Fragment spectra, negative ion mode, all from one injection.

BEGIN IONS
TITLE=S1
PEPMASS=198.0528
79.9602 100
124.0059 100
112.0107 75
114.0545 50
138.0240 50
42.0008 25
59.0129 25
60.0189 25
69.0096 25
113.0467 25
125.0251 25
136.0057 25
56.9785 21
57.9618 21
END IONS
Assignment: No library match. No formula scored well. By mass alone: 69.0096 C2HN2O-, 59.0129 C2H3O2-. RT 295 s.

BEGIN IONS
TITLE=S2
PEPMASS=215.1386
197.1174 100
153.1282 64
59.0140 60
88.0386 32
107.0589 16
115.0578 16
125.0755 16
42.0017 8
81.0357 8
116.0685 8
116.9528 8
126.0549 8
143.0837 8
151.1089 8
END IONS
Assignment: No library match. No formula scored well. By mass alone: 151.1089 C5H15N2O3-, 59.0140 C2H3O2-. RT 296 s.

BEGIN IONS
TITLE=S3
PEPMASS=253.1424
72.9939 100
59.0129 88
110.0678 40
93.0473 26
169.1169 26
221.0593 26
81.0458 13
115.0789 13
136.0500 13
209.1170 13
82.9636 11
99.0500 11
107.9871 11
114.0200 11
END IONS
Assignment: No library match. No formula scored well. By mass alone: 115.0789 C6H11O2-, 72.9939 C2HO3-, 59.0129 C2H3O2-. The spectrum may be mixed. RT 296 s.

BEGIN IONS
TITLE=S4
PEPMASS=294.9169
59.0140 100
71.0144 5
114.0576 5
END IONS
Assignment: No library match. No formula scored well. By mass alone: 71.0144 C3H3O2-, 59.0140 C2H3O2-. RT 296 s.

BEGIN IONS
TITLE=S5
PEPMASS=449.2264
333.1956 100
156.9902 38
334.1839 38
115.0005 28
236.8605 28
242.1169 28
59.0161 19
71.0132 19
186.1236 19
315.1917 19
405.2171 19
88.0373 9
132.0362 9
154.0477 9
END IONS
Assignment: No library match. No formula scored well. By mass alone: 71.0132 C3H3O2-. RT 296 s.

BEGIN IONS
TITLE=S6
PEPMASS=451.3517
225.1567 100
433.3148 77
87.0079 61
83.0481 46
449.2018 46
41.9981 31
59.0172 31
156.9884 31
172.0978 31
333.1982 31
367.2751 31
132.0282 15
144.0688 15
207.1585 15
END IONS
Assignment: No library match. No formula scored well. By mass alone: 87.0079 C3H3O3-. RT 296 s.

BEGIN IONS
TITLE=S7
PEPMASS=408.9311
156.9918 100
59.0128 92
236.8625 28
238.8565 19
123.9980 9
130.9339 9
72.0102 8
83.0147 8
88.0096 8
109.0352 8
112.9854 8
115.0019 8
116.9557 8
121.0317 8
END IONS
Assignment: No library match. No formula scored well. By mass alone: 83.0147 C4H3O2-, 72.0102 C2H2NO2-, 59.0128 C2H3O2-. RT 297 s.

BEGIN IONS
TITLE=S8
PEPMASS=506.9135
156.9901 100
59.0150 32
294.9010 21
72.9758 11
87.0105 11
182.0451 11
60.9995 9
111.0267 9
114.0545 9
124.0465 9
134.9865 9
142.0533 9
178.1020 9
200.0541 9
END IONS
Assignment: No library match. No formula scored well. By mass alone: 87.0105 C3H3O3-, 59.0150 C2H3O2-. RT 297 s.

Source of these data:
Sample origin: Haliotis discus hannai
Instrument: ABI Sciex 5600 TripleTOF
Study design: Juvenile Pacific abalone were acclimated at 10 °C or 30 °C for 62 days, then exposed to acute 31 °C heat stress. Hepatopancreas metabolomes were compared before and after heat exposure to study metabolic adaptation to heat.
Treatment: 31 °C acute heat for 3 hours
Acclimation: 30 °C for 62 days
Material: hepatopancreas
Method: negative ion mode, HILIC
Sample: heat exposure: group H exposure to 31°C for 3hours
Data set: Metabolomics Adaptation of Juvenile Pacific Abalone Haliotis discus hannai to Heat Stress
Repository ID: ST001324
